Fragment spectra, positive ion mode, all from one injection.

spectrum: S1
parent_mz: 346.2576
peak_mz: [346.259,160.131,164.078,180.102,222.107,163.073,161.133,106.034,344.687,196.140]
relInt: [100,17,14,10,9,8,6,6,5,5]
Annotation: Tentative composition C18H36NO5+. This scan alone may not settle the call. RT = 3.4 min

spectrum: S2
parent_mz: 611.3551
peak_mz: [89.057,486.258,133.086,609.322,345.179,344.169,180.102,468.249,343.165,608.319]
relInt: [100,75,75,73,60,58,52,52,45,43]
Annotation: Tentative composition C34H52NaO8+. This scan alone may not settle the call. RT = 3.2 min

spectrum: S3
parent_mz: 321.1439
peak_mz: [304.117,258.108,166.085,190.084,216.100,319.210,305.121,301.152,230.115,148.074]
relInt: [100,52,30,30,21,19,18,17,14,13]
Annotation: Losses from the precursor: NH3 to 304.117. No confident formula. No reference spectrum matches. RT = 3.3 min

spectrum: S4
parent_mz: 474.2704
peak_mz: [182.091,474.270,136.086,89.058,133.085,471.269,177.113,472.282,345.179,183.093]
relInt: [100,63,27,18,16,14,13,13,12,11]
label: ["C8H12N3O2+","precursor","C7H10N3+",null,null,null,null,null,"C19H25N2O4+",null]
Annotation: Tentative composition C24H36N5O5+. RT = 3.3 min

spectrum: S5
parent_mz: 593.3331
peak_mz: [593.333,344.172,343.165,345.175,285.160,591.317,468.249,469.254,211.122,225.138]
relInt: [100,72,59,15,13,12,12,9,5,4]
label: ["precursor","C19H24N2O4+•","C22H21N3O+•",null,null,null,null,null,"C14H15N2+","C15H17N2+"]
Annotation: Ion C33H45N4O6+, likely [M+H]+ of C33H44N4O6; structure open. RT = 3.5 min.
Possible structures for C33H44N4O6 [M+H]+ (probability): CCC1=C(C)C(=O)NC1CC1=NC(=Cc2[nH]c(CC3NC(=O)C(CC)C3C)c(C)c2CCC(=O)O)C(CCC(=O)O)=C1C (in silico), p=12% | CCC=C(C)C(Cc1[nH]c(C=C2N=C(CC3NC(=O)C(C)=C3CC)C(C)=C2CCC(=O)O)c(CCC(=O)O)c1C)NC=O, p=4% | something else, p=84%

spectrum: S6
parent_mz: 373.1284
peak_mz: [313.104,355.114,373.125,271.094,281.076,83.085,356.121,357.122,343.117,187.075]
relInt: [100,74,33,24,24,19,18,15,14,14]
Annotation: Tentative composition C20H21O7+. RT = 3.2 min

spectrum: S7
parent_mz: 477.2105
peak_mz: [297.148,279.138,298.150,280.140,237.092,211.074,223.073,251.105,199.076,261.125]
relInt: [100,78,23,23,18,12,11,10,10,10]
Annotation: Ion C25H33O9+, likely [M+H]+ of C25H32O9; structure open. RT = 3.2 min

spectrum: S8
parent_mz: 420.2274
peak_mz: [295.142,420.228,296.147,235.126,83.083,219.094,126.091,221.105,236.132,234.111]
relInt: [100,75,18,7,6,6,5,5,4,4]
label: ["C18H19N2O2+","precursor",null,null,null,null,"C7H12NO+","C15H13N2+",null,null]
Annotation: Tentative composition C25H30N3O3+. RT = 3.4 min

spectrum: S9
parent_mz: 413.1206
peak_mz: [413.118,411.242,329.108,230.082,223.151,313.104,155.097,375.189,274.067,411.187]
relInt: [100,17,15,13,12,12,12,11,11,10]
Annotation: Tentative composition C20H22NaO8+. This ion alone may not settle the call. RT = 3.3 min

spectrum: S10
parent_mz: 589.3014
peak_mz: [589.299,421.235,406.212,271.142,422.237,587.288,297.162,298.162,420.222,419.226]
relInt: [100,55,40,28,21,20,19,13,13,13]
label: ["precursor",null,null,"C16H19N2O2+",null,null,"C23H21+",null,"C22H32N2O6+•","C21H31N4O5+"]
Annotation: Ion C33H41N4O6+, likely [M+H]+ of C33H40N4O6; structure open. Class: Tetrapyrroles and derivatives. This scan alone may not settle the call. RT = 3.3 min.
Possible structures for C33H40N4O6 [M+H]+ (probability): C=CC1=C(C)C(CC2=NC(=Cc3[nH]c(CC4NC(=O)C(C)=C4CC)c(C)c3CCC(=O)O)C(CCC(=O)O)=C2C)NC1=O, p=47% | something else, p=53%

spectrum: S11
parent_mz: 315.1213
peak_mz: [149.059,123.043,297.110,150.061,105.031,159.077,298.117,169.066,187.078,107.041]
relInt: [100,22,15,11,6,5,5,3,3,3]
label: ["C9H9O2+","C7H7O2+","C18H17O4+ (H2O lost)",null,null,null,null,null,null,null]
Annotation: Ion C18H19O5+, likely [M+H]+ of C18H18O5; structure open. RT = 3.4 min

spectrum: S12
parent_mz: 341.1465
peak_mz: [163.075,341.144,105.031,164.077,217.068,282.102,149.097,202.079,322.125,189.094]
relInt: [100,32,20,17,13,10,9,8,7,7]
label: ["C10H11O2+","precursor","C5H6NaO+",null,null,null,null,null,null,null]
Annotation: Tentative composition C17H22N2NaO4+. RT = 3.2 min

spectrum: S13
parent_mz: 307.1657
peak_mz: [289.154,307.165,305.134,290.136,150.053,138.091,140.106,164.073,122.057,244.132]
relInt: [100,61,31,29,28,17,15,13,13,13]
label: ["C16H21N2O3+ (H2O lost)","precursor",null,"C16H20NO4+ (NH3 lost)",null,"C8H12NO+","C8H14NO+",null,null,"C15H18NO2+ (CH5NO2 lost)"]
Annotation: Tentative composition C16H23N2O4+. This scan alone may not settle the call. RT = 3.2 min

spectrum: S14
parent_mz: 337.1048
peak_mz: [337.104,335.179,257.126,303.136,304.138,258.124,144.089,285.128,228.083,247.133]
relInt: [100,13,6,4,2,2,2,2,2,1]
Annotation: Tentative composition C18H18NaO5+. This scan alone may not settle the call. RT = 3.3 min

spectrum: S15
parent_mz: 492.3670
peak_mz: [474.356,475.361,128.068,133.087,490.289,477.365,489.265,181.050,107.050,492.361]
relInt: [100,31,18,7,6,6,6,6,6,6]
label: ["C29H48NO4+ (H2O lost)",null,null,null,null,null,null,"C9H9O4+",null,"precursor"]
Annotation: Tentative composition C29H50NO5+. RT = 3.3 min

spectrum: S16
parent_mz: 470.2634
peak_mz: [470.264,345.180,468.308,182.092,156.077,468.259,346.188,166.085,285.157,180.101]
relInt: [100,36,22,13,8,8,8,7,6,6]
label: ["precursor","C19H25N2O4+",null,"C8H12N3O2+",null,null,"C19H26N2O4+•","C9H12NO2+","C14H23NO5+•","C10H14NO2+"]
Annotation: Tentative composition C26H36N3O5+. Possibly formed in the source. RT = 3.3 min

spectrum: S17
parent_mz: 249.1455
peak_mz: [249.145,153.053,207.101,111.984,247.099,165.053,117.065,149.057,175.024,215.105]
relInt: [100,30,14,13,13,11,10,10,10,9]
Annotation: No confident formula. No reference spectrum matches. RT = 3.3 min

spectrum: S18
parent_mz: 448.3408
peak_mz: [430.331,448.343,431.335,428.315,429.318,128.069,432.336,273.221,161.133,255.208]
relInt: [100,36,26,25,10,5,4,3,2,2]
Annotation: The ion is C27H46NO4+. RT = 3.4 min

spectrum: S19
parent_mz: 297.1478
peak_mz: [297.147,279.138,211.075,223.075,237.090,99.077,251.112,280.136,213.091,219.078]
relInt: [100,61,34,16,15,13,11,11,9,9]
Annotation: Tentative composition C19H21O3+. RT = 3.2 min

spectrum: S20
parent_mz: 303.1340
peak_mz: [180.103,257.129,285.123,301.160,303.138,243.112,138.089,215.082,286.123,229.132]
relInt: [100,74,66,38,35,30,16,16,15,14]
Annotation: Tentative composition C16H19N2O4+. RT = 3.3 min

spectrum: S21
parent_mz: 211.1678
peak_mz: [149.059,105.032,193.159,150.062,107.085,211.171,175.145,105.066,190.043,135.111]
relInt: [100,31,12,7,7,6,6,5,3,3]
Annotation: Small ions: 107.085 C8H11+. No confident formula. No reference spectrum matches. RT = 3.2 min

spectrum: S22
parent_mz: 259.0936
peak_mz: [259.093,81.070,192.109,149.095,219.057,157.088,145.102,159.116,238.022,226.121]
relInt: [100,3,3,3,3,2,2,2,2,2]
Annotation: Tentative composition C13H16NaO4+. This ion alone may not settle the call. RT = 3.5 min

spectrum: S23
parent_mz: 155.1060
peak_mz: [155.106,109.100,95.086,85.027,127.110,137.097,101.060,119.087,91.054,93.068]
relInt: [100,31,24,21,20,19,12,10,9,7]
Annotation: The ion is C9H15O2+. This scan alone may not settle the call. RT = 3.4 min

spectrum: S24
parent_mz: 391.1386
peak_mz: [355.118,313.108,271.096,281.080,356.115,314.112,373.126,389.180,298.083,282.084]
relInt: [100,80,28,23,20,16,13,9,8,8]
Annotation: Tentative composition C20H23O8+. This scan alone may not settle the call. RT = 3.2 min

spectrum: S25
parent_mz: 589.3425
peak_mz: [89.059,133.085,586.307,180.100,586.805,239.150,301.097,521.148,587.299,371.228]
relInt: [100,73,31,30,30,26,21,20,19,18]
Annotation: Tentative composition C26H53O14+. This scan alone may not settle the call. RT = 3.2 min

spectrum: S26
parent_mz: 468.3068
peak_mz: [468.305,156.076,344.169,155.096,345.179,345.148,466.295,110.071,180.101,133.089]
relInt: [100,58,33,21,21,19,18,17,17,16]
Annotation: Tentative composition C24H42N3O6+. This scan alone may not settle the call. RT = 3.3 min

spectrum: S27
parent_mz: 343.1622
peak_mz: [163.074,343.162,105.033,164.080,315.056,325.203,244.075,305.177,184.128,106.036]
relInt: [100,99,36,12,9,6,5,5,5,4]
label: ["C10H11O2+","precursor","C7H5O+",null,null,null,null,null,null,null]
Annotation: Tentative composition C17H24N2NaO4+. This scan alone may not settle the call. RT = 3.3 min

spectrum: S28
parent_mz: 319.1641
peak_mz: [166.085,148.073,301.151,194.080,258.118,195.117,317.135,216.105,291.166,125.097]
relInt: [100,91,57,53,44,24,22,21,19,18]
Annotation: No confident formula. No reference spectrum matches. RT = 3.2 min

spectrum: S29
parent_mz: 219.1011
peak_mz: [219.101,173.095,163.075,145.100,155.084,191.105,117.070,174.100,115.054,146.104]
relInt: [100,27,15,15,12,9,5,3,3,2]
label: ["precursor","C12H13O+ (CH2O2 lost)","C10H11O2+ (C3H4O lost)","C11H13+ (C2H2O3 lost)","C12H11+ (CH2O2 + H2O lost)","C12H15O2+ (CO lost)",null,null,"C9H7+",null]
Annotation: The ion is C13H15O3+. RT = 3.5 min.
Possible structures for C13H16O4 [M+H-H2O]+ (probability): Ibuprofen carboxy acid, CC(Cc1ccc(C(C)C(=O)O)cc1)C(=O)O, p=30% | something else, p=70%

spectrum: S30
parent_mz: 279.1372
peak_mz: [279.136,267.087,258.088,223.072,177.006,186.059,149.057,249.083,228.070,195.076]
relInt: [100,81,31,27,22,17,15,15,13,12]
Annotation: The ion is C19H19O2+. This scan alone may not settle the call. Some main peaks are unassigned, so the spectrum may be mixed. RT = 3.2 min

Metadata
Species: Homo sapiens
MS platform: maXis
Preparation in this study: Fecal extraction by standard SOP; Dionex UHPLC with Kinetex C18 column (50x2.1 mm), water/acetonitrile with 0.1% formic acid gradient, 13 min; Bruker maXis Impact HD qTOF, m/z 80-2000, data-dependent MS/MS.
Material: feces
Study: Danone fermentation study
Accession: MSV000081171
